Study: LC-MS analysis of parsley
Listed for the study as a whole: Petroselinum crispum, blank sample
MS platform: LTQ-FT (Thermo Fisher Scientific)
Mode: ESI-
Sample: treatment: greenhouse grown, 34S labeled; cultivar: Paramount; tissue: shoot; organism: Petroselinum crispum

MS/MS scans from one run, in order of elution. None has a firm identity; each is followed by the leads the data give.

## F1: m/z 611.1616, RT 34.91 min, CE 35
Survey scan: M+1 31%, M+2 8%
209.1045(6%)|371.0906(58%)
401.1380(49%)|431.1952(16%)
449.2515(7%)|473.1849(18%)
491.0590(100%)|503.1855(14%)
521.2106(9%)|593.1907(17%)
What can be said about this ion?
Ion formula C27H31O16-; adduct and structure open. A better scan would help confirm this. Some main peaks are unassigned, so the spectrum may be mixed.

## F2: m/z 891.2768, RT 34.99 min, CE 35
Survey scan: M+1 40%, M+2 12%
445.2247(100%) "C25H33O7-"
Annotation?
Best ion formula, uncertain: C38H51O24-. Confidence 0.86.

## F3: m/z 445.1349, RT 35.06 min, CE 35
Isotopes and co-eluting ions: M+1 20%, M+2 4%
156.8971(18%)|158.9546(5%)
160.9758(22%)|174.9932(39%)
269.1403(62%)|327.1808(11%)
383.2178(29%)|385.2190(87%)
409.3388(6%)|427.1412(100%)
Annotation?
Best ion formula, uncertain: C19H25O12-. A better scan would help confirm this. Some main peaks are unassigned, so the spectrum may be mixed.

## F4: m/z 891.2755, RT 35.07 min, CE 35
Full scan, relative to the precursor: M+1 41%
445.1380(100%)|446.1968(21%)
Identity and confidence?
Best ion formula, uncertain: C38H51O24-. A better scan would help confirm this.

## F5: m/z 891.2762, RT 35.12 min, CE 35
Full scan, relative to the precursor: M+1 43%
445.2026(100%) "C28H29O5-"
What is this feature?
Best ion formula, uncertain: C38H51O24-. Confidence 0.76.

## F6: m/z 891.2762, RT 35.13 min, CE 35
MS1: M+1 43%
445.2069(100%) "C21H33O10-"|446.1558(36%)
Identity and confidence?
Best ion formula, uncertain: C38H51O24-. A better scan would help confirm this. Confidence 0.75.

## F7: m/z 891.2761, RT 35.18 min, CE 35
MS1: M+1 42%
445.1970(100%) "C35H25-"|446.1918(63%)
Best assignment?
Best ion formula, uncertain: C38H51O24-. A better scan would help confirm this. Confidence 0.75.

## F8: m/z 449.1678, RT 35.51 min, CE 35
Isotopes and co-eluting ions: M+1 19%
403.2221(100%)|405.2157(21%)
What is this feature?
Best ion formula, uncertain: C19H29O12-. A better scan would help confirm this. Some main peaks are unassigned, so the spectrum may be mixed.

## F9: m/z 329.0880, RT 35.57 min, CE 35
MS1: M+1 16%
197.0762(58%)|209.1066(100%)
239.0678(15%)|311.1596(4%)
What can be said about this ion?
Best ion formula, uncertain: C14H17O9-. A better scan would help confirm this. Some main peaks are unassigned, so the spectrum may be mixed.

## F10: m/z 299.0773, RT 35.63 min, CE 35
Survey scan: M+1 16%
136.9722(100%) "C2HO7-"|284.1796(7%)
Annotation?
Best ion formula, uncertain: C13H15O8-. Confidence 0.66.

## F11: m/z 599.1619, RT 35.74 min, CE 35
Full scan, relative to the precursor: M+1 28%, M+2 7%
299.0560(100%) "C16H11O6-"|554.9196(19%)
580.2425(3%)|581.2399(4%)
Identity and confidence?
Best ion formula, uncertain: C26H31O16-. Confidence 0.78.

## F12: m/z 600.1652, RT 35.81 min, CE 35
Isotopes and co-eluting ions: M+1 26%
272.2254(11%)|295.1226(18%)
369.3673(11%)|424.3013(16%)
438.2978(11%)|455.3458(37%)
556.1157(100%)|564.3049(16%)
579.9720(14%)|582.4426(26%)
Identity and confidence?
Best ion formula, uncertain: C26H31O16-. What was isolated is the M+1 isotope of that ion.

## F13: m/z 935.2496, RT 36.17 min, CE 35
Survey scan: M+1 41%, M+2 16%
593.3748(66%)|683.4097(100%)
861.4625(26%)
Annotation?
Best ion formula, uncertain: C42H47O24-. A better scan would help confirm this. Some main peaks are unassigned, so the spectrum may be mixed.

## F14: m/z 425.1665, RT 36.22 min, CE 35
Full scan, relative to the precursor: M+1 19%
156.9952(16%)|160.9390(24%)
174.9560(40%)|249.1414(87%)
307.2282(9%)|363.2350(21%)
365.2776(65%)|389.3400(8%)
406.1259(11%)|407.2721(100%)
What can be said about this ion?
Best ion formula, uncertain: C17H29O12-. A better scan would help confirm this. Some main peaks are unassigned, so the spectrum may be mixed.

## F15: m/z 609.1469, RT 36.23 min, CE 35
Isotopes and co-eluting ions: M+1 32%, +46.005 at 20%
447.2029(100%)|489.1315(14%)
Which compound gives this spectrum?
Ion formula C27H29O16-; adduct and structure open. A better scan would help confirm this. Some main peaks are unassigned, so the spectrum may be mixed.

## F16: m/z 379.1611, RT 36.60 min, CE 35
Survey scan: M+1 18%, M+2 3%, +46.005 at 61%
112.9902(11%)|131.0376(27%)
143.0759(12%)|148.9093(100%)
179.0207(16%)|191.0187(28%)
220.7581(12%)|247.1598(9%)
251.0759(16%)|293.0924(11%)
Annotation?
Best ion formula, uncertain: C16H27O10-. Another ion of the same compound would help confirm this. Some main peaks are unassigned, so the spectrum may be mixed.

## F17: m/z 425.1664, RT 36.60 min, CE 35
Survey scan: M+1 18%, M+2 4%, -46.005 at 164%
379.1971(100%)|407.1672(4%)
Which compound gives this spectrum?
Best ion formula, uncertain: C17H29O12-. A better scan would help confirm this. Some main peaks are unassigned, so the spectrum may be mixed.

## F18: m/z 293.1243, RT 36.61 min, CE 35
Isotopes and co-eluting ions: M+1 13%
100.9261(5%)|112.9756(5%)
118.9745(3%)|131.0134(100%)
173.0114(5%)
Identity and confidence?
Tentative formulas, best first: C13H17N4O4-, score 0.12.

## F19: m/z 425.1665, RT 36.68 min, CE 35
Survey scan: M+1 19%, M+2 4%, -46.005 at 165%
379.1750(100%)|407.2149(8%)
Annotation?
Ion formula C17H29O12-; adduct and structure open. A better scan would help confirm this. Some main peaks are unassigned, so the spectrum may be mixed.

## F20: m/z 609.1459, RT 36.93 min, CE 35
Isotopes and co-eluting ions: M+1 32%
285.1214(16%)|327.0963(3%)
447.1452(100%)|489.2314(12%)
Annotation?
Ion formula C27H29O16-; adduct and structure open. A better scan would help confirm this. Confidence 0.95.

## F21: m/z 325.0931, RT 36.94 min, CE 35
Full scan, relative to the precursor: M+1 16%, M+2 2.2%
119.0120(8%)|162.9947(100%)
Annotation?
Best ion formula, uncertain: C15H17O8-. Possibly formed in the source. Some main peaks are unassigned, so the spectrum may be mixed.

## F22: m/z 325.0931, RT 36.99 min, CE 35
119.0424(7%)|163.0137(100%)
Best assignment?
Best ion formula, uncertain: C15H17O8-. Possibly formed in the source. Some main peaks are unassigned, so the spectrum may be mixed.

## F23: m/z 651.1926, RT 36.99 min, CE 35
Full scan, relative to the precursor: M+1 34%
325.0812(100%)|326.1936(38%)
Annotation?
Best ion formula, uncertain: C30H35O16-. A better scan would help confirm this. Some main peaks are unassigned, so the spectrum may be mixed.

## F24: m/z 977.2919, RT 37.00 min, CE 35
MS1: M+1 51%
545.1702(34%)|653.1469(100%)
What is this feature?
Best ion formula, uncertain: C45H53O24-. A better scan would help confirm this.

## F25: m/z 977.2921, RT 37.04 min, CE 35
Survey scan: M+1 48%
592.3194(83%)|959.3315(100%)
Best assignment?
Best ion formula, uncertain: C45H53O24-. A better scan would help confirm this. Some main peaks are unassigned, so the spectrum may be mixed.

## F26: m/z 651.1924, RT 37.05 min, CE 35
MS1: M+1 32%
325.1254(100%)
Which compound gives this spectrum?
Best ion formula, uncertain: C30H35O16-. A better scan would help confirm this.

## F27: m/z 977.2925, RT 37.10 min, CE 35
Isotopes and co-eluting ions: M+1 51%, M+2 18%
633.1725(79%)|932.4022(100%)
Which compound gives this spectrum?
Best ion formula, uncertain: C45H53O24-. A better scan would help confirm this. Some main peaks are unassigned, so the spectrum may be mixed.

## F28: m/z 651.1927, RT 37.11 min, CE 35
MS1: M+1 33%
325.1303(100%) "C16H21O7-"|326.1063(10%)
What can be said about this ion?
Best ion formula, uncertain: C30H35O16-. A better scan would help confirm this. Confidence 0.89.

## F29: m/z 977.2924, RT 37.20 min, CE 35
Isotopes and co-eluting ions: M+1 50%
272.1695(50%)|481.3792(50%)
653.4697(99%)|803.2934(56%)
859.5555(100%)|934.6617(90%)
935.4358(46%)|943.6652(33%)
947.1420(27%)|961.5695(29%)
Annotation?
Best ion formula, uncertain: C45H53O24-. A better scan would help confirm this. Some main peaks are unassigned, so the spectrum may be mixed.

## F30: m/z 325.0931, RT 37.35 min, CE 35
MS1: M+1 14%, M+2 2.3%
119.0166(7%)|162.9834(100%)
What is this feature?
Best ion formula, uncertain: C15H17O8-. A better scan would help confirm this. Some main peaks are unassigned, so the spectrum may be mixed.

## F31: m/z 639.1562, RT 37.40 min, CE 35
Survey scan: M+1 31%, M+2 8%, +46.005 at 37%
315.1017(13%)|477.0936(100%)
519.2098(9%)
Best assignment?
Best ion formula, uncertain: C28H31O17-. Another ion of the same compound would help confirm this. Some main peaks are unassigned, so the spectrum may be mixed.

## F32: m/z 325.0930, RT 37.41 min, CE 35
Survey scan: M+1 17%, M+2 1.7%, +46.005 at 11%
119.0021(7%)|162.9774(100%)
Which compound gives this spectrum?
Best ion formula, uncertain: C15H17O8-. A better scan would help confirm this. Some main peaks are unassigned, so the spectrum may be mixed.

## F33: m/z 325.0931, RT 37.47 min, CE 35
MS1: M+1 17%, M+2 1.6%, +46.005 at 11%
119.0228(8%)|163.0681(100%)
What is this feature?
Best ion formula, uncertain: C15H17O8-. A better scan would help confirm this. Some main peaks are unassigned, so the spectrum may be mixed.

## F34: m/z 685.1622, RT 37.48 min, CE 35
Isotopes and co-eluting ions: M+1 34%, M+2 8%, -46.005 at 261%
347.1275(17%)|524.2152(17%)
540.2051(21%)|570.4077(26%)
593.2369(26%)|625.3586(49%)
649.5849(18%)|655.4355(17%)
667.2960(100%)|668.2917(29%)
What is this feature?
Best ion formula, uncertain: C29H33O19-. A better scan would help confirm this. Some main peaks are unassigned, so the spectrum may be mixed.
